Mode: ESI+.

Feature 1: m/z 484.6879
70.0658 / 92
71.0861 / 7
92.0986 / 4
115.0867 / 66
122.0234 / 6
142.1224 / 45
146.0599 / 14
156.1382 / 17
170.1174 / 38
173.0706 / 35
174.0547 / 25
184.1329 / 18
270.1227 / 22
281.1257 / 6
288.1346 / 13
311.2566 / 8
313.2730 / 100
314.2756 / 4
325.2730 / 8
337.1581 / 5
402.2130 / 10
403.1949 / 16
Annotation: Low-mass fragments fit 115.0867 C5H11N2O+, 71.0861 C5H11+, 70.0658 C4H8N+. Commonly read as 70.0658 (proline immonium), though other structures fit. No confident formula. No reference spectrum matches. Retention time: 688 s.

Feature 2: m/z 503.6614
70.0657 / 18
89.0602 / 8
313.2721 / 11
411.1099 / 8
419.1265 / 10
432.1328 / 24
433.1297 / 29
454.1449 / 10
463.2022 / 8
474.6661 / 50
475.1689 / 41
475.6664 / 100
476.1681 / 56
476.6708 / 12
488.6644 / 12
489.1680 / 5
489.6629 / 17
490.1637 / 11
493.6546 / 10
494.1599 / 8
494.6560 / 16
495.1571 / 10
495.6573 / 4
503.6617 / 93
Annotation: Low-mass fragments fit 89.0602 C4H9O2+, 70.0657 C4H8N+. Commonly read as 70.0657 (proline immonium), though other structures fit. No confident formula. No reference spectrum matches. Retention time: 689 s.

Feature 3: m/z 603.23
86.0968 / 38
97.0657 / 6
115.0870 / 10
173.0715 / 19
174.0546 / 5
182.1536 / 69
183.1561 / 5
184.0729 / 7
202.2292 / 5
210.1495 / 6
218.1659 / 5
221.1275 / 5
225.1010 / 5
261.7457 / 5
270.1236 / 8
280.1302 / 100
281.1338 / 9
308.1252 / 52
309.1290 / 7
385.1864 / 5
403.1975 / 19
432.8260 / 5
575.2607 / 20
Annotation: Low-mass fragments fit 115.0870 C5H11N2O+, 86.0968 C5H12N+. No confident formula. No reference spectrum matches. Retention time: 691 s.

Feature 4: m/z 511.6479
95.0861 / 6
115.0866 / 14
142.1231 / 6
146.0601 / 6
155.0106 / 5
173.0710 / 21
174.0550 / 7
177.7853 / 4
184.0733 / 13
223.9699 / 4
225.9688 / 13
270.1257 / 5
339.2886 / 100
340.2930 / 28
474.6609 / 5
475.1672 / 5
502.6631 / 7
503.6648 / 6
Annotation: Low-mass fragments fit 146.0601 C9H8NO+, 142.1231 C8H16NO+, 115.0866 C5H11N2O+, 95.0861 C7H11+. No confident formula. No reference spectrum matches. Retention time: 692 s.

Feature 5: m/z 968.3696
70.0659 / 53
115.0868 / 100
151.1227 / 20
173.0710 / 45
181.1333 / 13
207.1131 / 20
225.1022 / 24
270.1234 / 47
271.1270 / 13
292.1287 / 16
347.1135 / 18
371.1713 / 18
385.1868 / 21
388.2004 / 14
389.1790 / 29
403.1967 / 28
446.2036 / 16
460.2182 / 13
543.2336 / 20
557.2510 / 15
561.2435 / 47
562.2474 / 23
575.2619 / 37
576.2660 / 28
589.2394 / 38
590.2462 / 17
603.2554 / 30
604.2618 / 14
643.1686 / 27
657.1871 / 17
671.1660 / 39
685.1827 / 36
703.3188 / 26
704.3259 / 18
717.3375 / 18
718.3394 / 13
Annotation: Low-mass fragments fit 115.0868 C5H11N2O+, 70.0659 C4H8N+. Commonly read as 70.0659 (proline immonium), though other structures fit. No confident formula. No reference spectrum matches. Retention time: 693 s.

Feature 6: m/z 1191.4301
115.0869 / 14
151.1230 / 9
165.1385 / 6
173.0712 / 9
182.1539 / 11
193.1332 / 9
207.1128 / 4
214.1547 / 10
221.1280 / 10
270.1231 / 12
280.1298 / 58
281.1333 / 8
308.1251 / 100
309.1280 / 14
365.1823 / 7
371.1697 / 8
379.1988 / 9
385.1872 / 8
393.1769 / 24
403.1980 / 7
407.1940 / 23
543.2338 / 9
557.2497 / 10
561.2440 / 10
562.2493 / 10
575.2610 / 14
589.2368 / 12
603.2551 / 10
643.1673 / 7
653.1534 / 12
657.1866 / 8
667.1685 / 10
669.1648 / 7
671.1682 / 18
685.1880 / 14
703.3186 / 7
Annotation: Low-mass fragments fit 151.1230 C9H15N2+, 115.0869 C5H11N2O+. No confident formula. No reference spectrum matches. Retention time: 693 s.

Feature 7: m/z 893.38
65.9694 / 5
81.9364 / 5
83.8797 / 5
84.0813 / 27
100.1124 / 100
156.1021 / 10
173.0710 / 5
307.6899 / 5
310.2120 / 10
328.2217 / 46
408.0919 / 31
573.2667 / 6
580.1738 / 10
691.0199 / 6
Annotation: Low-mass fragments fit 156.1021 C8H14NO2+, 100.1124 C6H14N+, 84.0813 C5H10N+. Commonly read as 84.0813 (lysine or pipecolate immonium), though other structures fit. No confident formula. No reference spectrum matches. Retention time: 694 s.

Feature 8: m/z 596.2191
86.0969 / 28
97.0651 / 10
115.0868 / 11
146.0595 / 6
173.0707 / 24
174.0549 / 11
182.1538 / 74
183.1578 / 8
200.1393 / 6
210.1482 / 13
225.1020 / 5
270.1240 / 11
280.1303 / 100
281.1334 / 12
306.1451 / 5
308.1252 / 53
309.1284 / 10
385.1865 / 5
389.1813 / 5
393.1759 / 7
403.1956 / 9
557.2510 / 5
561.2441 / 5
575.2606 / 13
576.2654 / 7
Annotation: Low-mass fragments fit 115.0868 C5H11N2O+, 97.0651 C6H9O+, 86.0969 C5H12N+. Commonly read as 86.0969 (leucine or isoleucine immonium), though other structures fit. No confident formula. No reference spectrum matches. Retention time: 696 s.

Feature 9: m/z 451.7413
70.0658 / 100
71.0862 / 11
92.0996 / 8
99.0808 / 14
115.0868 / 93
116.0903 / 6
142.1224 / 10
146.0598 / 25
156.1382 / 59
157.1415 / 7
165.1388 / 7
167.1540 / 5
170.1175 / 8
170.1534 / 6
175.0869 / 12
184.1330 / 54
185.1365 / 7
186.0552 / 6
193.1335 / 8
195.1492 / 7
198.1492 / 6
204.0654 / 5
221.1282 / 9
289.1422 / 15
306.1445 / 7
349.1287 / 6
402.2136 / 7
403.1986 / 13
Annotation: Low-mass fragments fit 165.1388 C10H17N2+, 115.0868 C5H11N2O+, 99.0808 C6H11O+, 71.0862 C5H11+, 70.0658 C4H8N+. Commonly read as 70.0658 (proline immonium), though other structures fit. No confident formula. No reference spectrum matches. Retention time: 699 s.

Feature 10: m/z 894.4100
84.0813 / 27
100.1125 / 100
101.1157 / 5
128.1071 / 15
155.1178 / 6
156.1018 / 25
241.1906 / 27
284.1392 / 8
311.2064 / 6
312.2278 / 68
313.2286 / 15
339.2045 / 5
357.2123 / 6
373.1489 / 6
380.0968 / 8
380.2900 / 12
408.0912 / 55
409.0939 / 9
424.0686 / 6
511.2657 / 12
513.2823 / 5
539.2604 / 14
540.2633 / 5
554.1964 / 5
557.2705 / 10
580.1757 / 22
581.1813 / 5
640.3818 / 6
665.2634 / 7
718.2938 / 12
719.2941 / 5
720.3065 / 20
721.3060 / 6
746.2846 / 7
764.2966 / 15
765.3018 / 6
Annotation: Low-mass fragments fit 128.1071 C7H14NO+, 100.1125 C6H14N+, 84.0813 C5H10N+. Commonly read as 84.0813 (lysine or pipecolate immonium), though other structures fit. No confident formula. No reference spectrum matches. Retention time: 702 s.

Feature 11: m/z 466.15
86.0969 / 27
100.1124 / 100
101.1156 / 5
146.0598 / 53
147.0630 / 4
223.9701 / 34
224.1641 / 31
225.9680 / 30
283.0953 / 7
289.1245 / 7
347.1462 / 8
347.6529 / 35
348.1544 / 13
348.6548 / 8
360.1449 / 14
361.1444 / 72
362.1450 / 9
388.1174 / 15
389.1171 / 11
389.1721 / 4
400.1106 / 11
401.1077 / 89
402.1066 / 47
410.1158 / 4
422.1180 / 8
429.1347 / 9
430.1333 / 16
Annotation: Low-mass fragments fit 100.1124 C6H14N+, 86.0969 C5H12N+. Commonly read as 86.0969 (leucine or isoleucine immonium), though other structures fit. No confident formula. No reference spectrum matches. Retention time: 702 s.

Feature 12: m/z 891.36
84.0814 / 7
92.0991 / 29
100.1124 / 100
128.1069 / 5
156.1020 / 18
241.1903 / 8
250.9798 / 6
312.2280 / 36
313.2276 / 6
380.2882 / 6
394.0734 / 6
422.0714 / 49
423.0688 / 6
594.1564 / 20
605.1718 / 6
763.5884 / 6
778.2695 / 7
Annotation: Low-mass fragments fit 156.1020 C8H14NO2+, 128.1069 C7H14NO+, 100.1124 C6H14N+, 84.0814 C5H10N+. No confident formula. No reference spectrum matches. Retention time: 705 s.

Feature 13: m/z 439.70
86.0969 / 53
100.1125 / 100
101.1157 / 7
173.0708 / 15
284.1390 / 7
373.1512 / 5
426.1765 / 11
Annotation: Low-mass fragments fit 100.1125 C6H14N+, 86.0969 C5H12N+. Commonly read as 86.0969 (leucine or isoleucine immonium), though other structures fit. No confident formula. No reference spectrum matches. Retention time: 705 s.

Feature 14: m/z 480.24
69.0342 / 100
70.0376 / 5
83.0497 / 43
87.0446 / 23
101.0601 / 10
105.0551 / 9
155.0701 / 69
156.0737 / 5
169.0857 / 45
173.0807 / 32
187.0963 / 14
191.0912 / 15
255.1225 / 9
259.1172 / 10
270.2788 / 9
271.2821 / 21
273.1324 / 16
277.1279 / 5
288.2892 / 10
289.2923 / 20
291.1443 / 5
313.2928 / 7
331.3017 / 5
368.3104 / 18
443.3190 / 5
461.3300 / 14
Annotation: Low-mass fragments fit 105.0551 C4H9O3+, 101.0601 C5H9O2+, 87.0446 C4H7O2+, 83.0497 C5H7O+, 69.0342 C4H5O+. No confident formula. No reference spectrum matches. Retention time: 706 s.

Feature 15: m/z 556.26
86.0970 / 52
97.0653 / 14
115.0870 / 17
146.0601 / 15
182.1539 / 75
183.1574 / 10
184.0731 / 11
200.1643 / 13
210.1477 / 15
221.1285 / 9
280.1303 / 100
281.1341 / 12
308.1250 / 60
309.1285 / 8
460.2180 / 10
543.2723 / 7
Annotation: Low-mass fragments fit 115.0870 C5H11N2O+, 97.0653 C6H9O+, 86.0970 C5H12N+. No confident formula. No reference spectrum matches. Retention time: 706 s.

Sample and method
Source: Theonella swinhoei
MS platform: Q Exactive
Preparation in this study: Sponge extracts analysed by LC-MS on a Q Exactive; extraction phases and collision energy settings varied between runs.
Material: sponge tissue
Data set: Theonella swinhoei (white chemotype)
